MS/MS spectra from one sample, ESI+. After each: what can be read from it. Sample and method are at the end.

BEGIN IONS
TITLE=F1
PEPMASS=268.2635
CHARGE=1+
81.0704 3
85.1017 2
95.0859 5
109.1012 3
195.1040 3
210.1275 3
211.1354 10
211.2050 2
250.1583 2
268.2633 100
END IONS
Composition C17H34NO+; not identified further. A better scan would help confirm this. RT 579 s.

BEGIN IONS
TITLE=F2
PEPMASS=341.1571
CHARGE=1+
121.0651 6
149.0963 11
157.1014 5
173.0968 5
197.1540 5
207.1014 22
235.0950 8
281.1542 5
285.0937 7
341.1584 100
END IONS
Likely formula C15H26O7 ([M+Na]+, ion C15H26NaO7+). Likely class: Carboxylic acids and derivatives. Another ion of the same compound would help confirm this. RT 584 s.
Annotated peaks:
  m/z 121.0651 C8H9O+
  m/z 149.0963 C10H13O+ (C5H13NaO6 lost)
  m/z 157.1014 C12H13+ (C3H13NaO7 lost)
  m/z 173.0968 C12H13O+ (C3H13NaO6 lost)
  m/z 197.1540 C12H21O2+ (C3H5NaO5 lost)
  m/z 207.1014 C12H15O3+ (C3H11NaO4 lost)
  m/z 235.0950 C11H16NaO4+ (C4H10O3 lost)
  m/z 341.1584 precursor

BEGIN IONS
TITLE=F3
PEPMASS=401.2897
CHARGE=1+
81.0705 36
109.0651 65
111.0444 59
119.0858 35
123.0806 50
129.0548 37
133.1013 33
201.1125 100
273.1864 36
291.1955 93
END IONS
Tentative composition C22H41O6+. RT 585 s.
Annotated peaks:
  m/z 81.0705 C6H9+
  m/z 109.0651 C7H9O+
  m/z 111.0444 C6H7O2+
  m/z 119.0858 C9H11+
  m/z 123.0806 C8H11O+
  m/z 129.0548 C6H9O3+
  m/z 133.1013 C10H13+
  m/z 201.1125 C10H17O4+

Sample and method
Source given for the study: environmental samples
Mass spectrometer: Q Exactive
Preparation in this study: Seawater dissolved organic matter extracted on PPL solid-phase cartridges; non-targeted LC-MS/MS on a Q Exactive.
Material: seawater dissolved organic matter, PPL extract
Extract: PPL solid-phase extraction
Setting: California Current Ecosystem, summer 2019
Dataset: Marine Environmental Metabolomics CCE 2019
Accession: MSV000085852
